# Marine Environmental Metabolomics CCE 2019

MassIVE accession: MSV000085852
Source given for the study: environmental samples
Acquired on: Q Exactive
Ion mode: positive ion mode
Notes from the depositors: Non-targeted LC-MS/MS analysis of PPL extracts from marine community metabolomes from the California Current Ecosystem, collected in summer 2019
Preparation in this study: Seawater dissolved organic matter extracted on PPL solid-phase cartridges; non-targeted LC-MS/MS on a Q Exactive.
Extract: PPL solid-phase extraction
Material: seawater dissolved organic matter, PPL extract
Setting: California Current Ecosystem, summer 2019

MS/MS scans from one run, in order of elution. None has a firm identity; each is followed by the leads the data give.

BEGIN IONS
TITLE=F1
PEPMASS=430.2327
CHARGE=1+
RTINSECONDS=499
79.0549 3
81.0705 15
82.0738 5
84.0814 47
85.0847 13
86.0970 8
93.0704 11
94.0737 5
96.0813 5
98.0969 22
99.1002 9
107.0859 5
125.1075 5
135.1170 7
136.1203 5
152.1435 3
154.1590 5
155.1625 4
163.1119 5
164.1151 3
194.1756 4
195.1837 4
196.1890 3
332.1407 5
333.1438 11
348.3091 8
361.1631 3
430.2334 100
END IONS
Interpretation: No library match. No formula scored well. Small ions: 163.1119 C11H15O+, 152.1435 C10H18N+, 135.1170 C10H15+, 125.1075 C7H13N2+, 107.0859 C8H11+, 98.0969 C6H12N+, 96.0813 C6H10N+, 93.0704 C7H9+, 86.0970 C5H12N+, 84.0814 C5H10N+, 81.0705 C6H9+, 79.0549 C6H7+. Often a marker: 86.0970 (leucine or isoleucine immonium), 84.0814 (lysine or pipecolate immonium); isomers are possible.

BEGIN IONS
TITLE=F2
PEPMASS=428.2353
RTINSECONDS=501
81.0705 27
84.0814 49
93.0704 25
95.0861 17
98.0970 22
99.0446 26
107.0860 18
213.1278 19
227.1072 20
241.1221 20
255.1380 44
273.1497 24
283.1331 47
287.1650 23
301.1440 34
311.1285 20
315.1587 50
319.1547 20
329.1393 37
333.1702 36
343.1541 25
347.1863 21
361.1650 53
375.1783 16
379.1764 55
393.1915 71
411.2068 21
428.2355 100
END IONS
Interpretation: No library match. No formula scored well. Small ions: 107.0860 C8H11+, 99.0446 C5H7O2+, 98.0970 C6H12N+, 95.0861 C7H11+, 93.0704 C7H9+, 84.0814 C5H10N+, 81.0705 C6H9+. Often a marker: 84.0814 (lysine or pipecolate immonium); isomers are possible.

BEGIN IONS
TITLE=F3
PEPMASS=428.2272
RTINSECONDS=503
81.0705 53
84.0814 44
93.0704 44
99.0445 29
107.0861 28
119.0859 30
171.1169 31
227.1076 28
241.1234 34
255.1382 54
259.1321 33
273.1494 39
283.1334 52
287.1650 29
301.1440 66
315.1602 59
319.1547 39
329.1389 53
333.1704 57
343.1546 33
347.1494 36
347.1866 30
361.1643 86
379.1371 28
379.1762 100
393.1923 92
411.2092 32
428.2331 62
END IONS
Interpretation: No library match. No formula scored well. Mass differences fit H2O + NH3 to 393.1923. Small ions: 171.1169 C13H15+, 119.0859 C9H11+, 107.0861 C8H11+, 99.0445 C5H7O2+, 93.0704 C7H9+, 84.0814 C5H10N+, 81.0705 C6H9+. Often a marker: 84.0814 (lysine or pipecolate immonium); isomers are possible.

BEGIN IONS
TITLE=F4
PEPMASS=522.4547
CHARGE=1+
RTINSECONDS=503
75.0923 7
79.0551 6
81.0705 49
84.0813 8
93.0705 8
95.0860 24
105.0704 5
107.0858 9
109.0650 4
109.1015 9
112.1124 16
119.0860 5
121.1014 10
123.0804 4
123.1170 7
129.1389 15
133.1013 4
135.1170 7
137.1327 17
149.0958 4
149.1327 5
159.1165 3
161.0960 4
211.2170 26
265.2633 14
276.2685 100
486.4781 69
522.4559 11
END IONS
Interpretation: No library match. No formula scored well. Small ions: 149.1327 C11H17+, 137.1327 C10H17+, 135.1170 C10H15+, 129.1389 C7H17N2+, 123.1170 C9H15+, 121.1014 C9H13+, 112.1124 C7H14N+, 109.1015 C8H13+, 107.0858 C8H11+, 95.0860 C7H11+, 93.0705 C7H9+, 84.0813 C5H10N+, 81.0705 C6H9+, 75.0923 C3H11N2+.

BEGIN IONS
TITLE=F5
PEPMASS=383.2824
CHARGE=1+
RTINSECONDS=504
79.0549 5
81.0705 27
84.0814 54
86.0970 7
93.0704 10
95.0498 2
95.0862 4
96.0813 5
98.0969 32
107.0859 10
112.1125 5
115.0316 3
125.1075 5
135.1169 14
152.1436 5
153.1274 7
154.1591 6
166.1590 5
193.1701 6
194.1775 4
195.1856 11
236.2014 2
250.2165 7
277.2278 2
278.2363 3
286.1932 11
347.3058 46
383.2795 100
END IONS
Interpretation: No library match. No formula scored well. Mass differences fit HCl to 347.3058. Small ions: 154.1591 C10H20N+, 152.1436 C10H18N+, 135.1169 C10H15+, 125.1075 C7H13N2+, 112.1125 C7H14N+, 107.0859 C8H11+, 98.0969 C6H12N+, 96.0813 C6H10N+, 95.0862 C7H11+, 93.0704 C7H9+, 86.0970 C5H12N+, 84.0814 C5H10N+, 81.0705 C6H9+, 79.0549 C6H7+. Often a marker: 84.0814 (lysine or pipecolate immonium); isomers are possible.

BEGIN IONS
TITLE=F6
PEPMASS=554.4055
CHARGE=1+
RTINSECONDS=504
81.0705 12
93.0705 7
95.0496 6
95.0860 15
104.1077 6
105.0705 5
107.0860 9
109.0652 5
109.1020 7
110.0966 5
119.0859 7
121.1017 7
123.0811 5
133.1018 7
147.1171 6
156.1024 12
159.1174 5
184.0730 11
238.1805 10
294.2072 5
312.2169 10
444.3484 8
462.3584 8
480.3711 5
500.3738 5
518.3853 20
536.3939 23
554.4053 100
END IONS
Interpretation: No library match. No formula scored well. Mass differences fit 2 H2O to 518.3853. Small ions: 159.1174 C12H15+, 156.1024 C8H14NO2+, 147.1171 C11H15+, 123.0811 C8H11O+, 121.1017 C9H13+, 119.0859 C9H11+, 110.0966 C7H12N+, 109.1020 C8H13+, 109.0652 C7H9O+, 107.0860 C8H11+, 105.0705 C8H9+, 104.1077 C5H14NO+, 95.0860 C7H11+, 95.0496 C6H7O+, 93.0705 C7H9+, 81.0705 C6H9+. Often a marker: 104.1077 (choline); isomers are possible.

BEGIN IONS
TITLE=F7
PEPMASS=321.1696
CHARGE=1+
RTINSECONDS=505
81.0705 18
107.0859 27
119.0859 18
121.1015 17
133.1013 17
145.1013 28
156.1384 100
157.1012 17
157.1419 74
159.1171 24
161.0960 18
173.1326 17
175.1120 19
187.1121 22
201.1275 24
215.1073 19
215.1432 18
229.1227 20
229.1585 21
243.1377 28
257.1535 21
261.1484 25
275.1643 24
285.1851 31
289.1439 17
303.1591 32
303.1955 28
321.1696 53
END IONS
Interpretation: Likely formula C18H24O5 ([M+H]+, ion C18H25O5+). (p = 0.92).
Assigned peaks: 81.0705: C6H9+; 107.0859: C8H11+; 119.0859: C9H11+; 121.1015: C9H13+; 145.1013: C11H13+; 157.1012: C12H13+; 159.1171: C12H15+; 161.0960: C11H13O+; 173.1326: C13H17+; 175.1120: C12H15O+; 187.1121: C13H15O+; 201.1275: C14H17O+; 215.1073: C14H15O2+; 215.1432: C15H19O+; 229.1227: C15H17O2+; 229.1585: C16H21O+; 243.1377: C16H19O2+; 257.1535: C17H21O2+; 261.1484: C16H21O3+; 275.1643: C17H23O3+; 289.1439: C17H21O4+; 303.1591: C18H23O4+; 321.1696: C18H25O5+ precursor

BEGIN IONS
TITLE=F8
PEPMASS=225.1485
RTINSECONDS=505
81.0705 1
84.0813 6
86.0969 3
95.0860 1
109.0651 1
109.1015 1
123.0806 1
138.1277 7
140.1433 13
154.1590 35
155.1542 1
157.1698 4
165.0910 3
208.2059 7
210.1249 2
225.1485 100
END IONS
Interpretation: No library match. No formula scored well. Small ions: 86.0969 C5H12N+.

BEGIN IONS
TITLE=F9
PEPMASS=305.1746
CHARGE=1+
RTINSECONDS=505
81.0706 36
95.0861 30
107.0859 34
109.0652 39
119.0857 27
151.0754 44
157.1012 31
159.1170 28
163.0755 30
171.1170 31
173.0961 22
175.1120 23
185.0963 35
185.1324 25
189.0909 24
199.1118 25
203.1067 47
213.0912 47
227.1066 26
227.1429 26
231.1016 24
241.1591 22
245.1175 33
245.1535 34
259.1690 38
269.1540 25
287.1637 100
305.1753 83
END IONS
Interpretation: Ion formula C18H25O4+; adduct and structure open. (p = 1.00).
Assigned peaks: 81.0706: C6H9+; 95.0861: C7H11+; 107.0859: C8H11+; 109.0652: C7H9O+; 119.0857: C9H11+; 151.0754: C9H11O2+; 157.1012: C12H13+; 159.1170: C12H15+; 163.0755: C10H11O2+; 171.1170: C13H15+; 173.0961: C12H13O+; 175.1120: C12H15O+; 185.0963: C13H13O+; 185.1324: C14H17+; 189.0909: C12H13O2+; 199.1118: C14H15O+; 203.1067: C13H15O2+; 227.1066: C15H15O2+; 227.1429: C16H19O+; 231.1016: C14H15O3+; 241.1591: C17H21O+; 245.1175: C15H17O3+; 245.1535: C16H21O2+; 269.1540: C18H21O2+; 305.1753: C18H25O4+ precursor

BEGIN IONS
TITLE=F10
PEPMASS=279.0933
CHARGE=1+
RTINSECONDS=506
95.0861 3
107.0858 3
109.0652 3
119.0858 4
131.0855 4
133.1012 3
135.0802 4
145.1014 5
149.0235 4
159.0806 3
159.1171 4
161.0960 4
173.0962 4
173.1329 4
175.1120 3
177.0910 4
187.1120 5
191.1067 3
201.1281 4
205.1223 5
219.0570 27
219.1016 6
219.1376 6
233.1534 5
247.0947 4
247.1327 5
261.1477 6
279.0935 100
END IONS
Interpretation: Ion formula probably C18H16OP+. A better scan would help confirm this.

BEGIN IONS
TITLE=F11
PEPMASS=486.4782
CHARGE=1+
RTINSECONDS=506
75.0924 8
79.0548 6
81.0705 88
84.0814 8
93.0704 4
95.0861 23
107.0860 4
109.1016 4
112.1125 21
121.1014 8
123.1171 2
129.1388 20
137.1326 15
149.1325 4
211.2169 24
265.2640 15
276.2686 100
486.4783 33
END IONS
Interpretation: Likely formula C32H59N3 ([M+H]+, ion C32H60N3+). (p = 0.79).
Assigned peaks: 75.0924: C3H11N2+; 79.0548: C6H7+; 81.0705: C6H9+; 84.0814: C5H10N+; 95.0861: C7H11+; 107.0860: C8H11+; 109.1016: C8H13+; 112.1125: C7H14N+; 121.1014: C9H13+; 129.1388: C7H17N2+; 137.1326: C10H17+; 211.2169: C13H27N2+; 265.2640: C17H33N2+; 276.2686: C19H34N+; 486.4783: C32H60N3+ precursor
Chance of each structure for C32H59N3 [M+H]+: CC(C)=CCCC(C)=CCCC(C)=CCNCCCCNCCCNCC=C(C)CCC=C(C)C (in silico), p=0.07; CC(C)=CCCC(C)=CCCC(C)=CCNCCCCN(CC=C(C)CCC=C(C)C)CCCN (in silico), p=0.03; other, p=0.90

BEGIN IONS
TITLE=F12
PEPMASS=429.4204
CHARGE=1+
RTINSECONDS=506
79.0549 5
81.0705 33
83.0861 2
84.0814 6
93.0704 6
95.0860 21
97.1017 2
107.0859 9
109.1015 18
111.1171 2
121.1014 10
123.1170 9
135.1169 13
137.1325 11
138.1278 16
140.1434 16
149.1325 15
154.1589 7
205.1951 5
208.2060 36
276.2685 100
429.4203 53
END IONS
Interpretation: Tentatively CC(C)=CCNCCCCN(CC=C(C)C)CC1C(C)=CCC2C(C)(C)CCCC12C or a related isomer (C29H52N2, [M+H]+). (p = 0.51).
Assigned peaks: 79.0549: C6H7+; 81.0705: C6H9+; 84.0814: C5H10N+; 93.0704: C7H9+; 95.0860: C7H11+; 107.0859: C8H11+; 109.1015: C8H13+; 121.1014: C9H13+; 123.1170: C9H15+; 135.1169: C10H15+; 137.1325: C10H17+; 138.1278: C9H16N+; 140.1434: C9H18N+; 149.1325: C11H17+; 154.1589: C10H20N+; 205.1951: C15H25+; 208.2060: C14H26N+; 276.2685: C19H34N+; 429.4203: C29H53N2+ precursor
Chance of each structure for C29H52N2 [M+H]+: CC(C)=CCNCCCCN(CC=C(C)C)CC1C(C)=CCC2C(C)(C)CCCC12C, p=0.19; CC(C)=CCCC(C)=CCCC(C)=CCNCCCCNCC=C(C)CCC=C(C)C (in silico), p=0.10; other, p=0.71

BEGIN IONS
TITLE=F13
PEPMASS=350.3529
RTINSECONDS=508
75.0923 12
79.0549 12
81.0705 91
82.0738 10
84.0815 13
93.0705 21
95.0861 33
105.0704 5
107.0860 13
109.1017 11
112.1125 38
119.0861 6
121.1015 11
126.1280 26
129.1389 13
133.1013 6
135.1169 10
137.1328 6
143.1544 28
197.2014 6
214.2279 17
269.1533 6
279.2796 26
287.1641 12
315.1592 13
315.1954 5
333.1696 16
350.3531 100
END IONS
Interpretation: Tentatively CC(C)=CCCC(C)=CCCC(C)=CCNCCCNCCCCN or a related isomer (C22H43N3, [M+H]+). (p = 0.50).
Assigned peaks: 75.0923: C3H11N2+; 79.0549: C6H7+; 81.0705: C6H9+; 84.0815: C5H10N+; 93.0705: C7H9+; 95.0861: C7H11+; 105.0704: C8H9+; 107.0860: C8H11+; 109.1017: C8H13+; 112.1125: C7H14N+; 119.0861: C9H11+; 121.1015: C9H13+; 126.1280: C8H16N+; 129.1389: C7H17N2+; 135.1169: C10H15+; 137.1328: C10H17+; 143.1544: C8H19N2+; 197.2014: C12H25N2+; 214.2279: C12H28N3+; 279.2796: C18H35N2+; 350.3531: C22H44N3+ precursor

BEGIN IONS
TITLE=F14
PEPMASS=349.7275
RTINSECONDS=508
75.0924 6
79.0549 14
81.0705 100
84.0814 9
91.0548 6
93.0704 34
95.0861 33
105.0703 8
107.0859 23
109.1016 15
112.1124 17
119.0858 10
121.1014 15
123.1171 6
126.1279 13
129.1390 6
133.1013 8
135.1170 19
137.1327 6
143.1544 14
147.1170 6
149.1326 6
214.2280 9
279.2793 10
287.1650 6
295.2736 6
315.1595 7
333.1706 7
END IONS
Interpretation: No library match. No formula scored well. Small ions: 149.1326 C11H17+, 147.1170 C11H15+, 143.1544 C8H19N2+, 137.1327 C10H17+, 135.1170 C10H15+, 129.1390 C7H17N2+, 126.1279 C8H16N+, 123.1171 C9H15+, 121.1014 C9H13+, 119.0858 C9H11+, 112.1124 C7H14N+, 109.1016 C8H13+, 107.0859 C8H11+, 105.0703 C8H9+, 95.0861 C7H11+, 93.0704 C7H9+, 91.0548 C7H7+, 84.0814 C5H10N+, 81.0705 C6H9+, 79.0549 C6H7+, 75.0924 C3H11N2+.

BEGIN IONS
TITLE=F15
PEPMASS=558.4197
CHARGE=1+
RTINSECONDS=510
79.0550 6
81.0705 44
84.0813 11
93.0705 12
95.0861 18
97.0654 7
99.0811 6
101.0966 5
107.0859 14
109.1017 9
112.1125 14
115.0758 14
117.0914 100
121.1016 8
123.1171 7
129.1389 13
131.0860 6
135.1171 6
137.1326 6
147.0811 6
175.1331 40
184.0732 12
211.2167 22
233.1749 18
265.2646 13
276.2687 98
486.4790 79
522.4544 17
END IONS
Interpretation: Ion formula C27H60NO10+; adduct and structure open. A better scan would help confirm this. (p = 0.92).
Assigned peaks: 79.0550: C6H7+; 81.0705: C6H9+; 93.0705: C7H9+; 95.0861: C7H11+; 97.0654: C6H9O+; 99.0811: C6H11O+; 101.0966: C6H13O+; 107.0859: C8H11+; 109.1017: C8H13+; 115.0758: C6H11O2+; 117.0914: C6H13O2+; 121.1016: C9H13+; 123.1171: C9H15+; 131.0860: C10H11+; 135.1171: C10H15+; 137.1326: C10H17+; 147.0811: C10H11O+; 175.1331: C9H19O3+; 184.0732: C9H12O4+•; 233.1749: C12H25O4+; 276.2687: C19H34N+

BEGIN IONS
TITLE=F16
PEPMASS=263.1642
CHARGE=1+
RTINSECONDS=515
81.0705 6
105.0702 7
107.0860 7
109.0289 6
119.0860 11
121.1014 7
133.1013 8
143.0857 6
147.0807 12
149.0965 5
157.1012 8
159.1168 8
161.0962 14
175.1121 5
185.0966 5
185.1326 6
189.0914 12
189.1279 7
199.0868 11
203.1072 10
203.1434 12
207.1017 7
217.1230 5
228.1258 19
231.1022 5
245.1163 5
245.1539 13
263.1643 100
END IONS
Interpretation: Ion formula C16H23O3+; adduct and structure open. (p = 1.00).
Assigned peaks: 81.0705: C6H9+; 105.0702: C8H9+; 107.0860: C8H11+; 109.0289: C6H5O2+; 119.0860: C9H11+; 121.1014: C9H13+; 143.0857: C11H11+; 147.0807: C10H11O+; 149.0965: C10H13O+; 157.1012: C12H13+; 159.1168: C12H15+; 161.0962: C11H13O+; 175.1121: C12H15O+; 185.0966: C13H13O+; 185.1326: C14H17+; 189.0914: C12H13O2+; 189.1279: C13H17O+; 203.1072: C13H15O2+; 203.1434: C14H19O+; 207.1017: C12H15O3+; 217.1230: C14H17O2+; 245.1539: C16H21O2+; 263.1643: C16H23O3+ precursor

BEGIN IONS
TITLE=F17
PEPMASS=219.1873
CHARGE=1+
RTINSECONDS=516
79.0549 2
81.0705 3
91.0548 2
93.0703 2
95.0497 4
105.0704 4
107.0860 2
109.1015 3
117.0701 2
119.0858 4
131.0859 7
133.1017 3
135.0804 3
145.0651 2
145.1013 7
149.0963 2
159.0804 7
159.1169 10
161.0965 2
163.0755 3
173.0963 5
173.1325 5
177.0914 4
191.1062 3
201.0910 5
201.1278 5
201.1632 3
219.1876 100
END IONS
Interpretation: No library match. No formula scored well. Small ions: 173.1325 C13H17+, 159.1169 C12H15+, 145.1013 C11H13+, 131.0859 C10H11+, 119.0858 C9H11+, 117.0701 C9H9+, 109.1015 C8H13+, 107.0860 C8H11+, 105.0704 C8H9+, 93.0703 C7H9+, 91.0548 C7H7+, 81.0705 C6H9+, 79.0549 C6H7+. Often a marker: 91.0548 (benzyl or tropylium); isomers are possible.

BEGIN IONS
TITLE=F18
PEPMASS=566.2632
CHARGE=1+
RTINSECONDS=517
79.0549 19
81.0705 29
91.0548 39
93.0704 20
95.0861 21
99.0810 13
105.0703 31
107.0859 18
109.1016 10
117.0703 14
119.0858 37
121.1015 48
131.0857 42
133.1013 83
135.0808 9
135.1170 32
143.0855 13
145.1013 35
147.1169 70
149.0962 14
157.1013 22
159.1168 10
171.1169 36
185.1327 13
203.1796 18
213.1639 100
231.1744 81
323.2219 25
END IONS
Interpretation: Tentatively the lipid SQMG 16:4 (C25H40O11S, [M+NH4]+). (p = 0.56).
Assigned peaks: 79.0549: C6H7+; 81.0705: C6H9+; 91.0548: C7H7+; 93.0704: C7H9+; 95.0861: C7H11+; 99.0810: C6H11O+; 105.0703: C8H9+; 107.0859: C8H11+; 109.1016: C8H13+; 117.0703: C9H9+; 119.0858: C9H11+; 121.1015: C9H13+; 131.0857: C10H11+; 135.0808: C9H11O+; 135.1170: C10H15+; 143.0855: C11H11+; 145.1013: C11H13+; 147.1169: C11H15+; 149.0962: C10H13O+; 157.1013: C12H13+; 159.1168: C12H15+; 171.1169: C13H15+; 185.1327: C14H17+; 203.1796: C15H23+; 213.1639: C16H21+; 231.1744: C16H23O+; 323.2219: C19H31O4+

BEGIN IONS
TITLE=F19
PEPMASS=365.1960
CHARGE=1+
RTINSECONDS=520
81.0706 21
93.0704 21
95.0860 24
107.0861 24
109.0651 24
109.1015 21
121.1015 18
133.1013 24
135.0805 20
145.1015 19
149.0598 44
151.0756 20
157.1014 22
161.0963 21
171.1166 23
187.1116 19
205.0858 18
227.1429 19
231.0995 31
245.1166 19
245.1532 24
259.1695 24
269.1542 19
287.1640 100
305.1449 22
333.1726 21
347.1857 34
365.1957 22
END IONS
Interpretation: Likely formula C20H28O6 ([M+H]+, ion C20H29O6+). (p = 0.91).
Assigned peaks: 81.0706: C6H9+; 93.0704: C7H9+; 95.0860: C7H11+; 107.0861: C8H11+; 109.0651: C7H9O+; 109.1015: C8H13+; 121.1015: C9H13+; 135.0805: C9H11O+; 145.1015: C11H13+; 149.0598: C9H9O2+; 151.0756: C9H11O2+; 157.1014: C12H13+; 161.0963: C11H13O+; 171.1166: C13H15+; 187.1116: C13H15O+; 205.0858: C12H13O3+; 227.1429: C16H19O+; 259.1695: C17H23O2+; 269.1542: C18H21O2+; 347.1857: C20H27O5+; 365.1957: C20H29O6+ precursor
Chance of each structure for C20H28O6 [M+H]+: CC(=O)OC1CCC(C)(C)C2(O)C(O)C3C(=O)C4=C(CC3CC12)OCC4, p=0.09; COC(=O)C1(C)CCCC2(C)C1CCC1(O)OC12CCC1=CCOC1=O, p=0.04; other, p=0.87
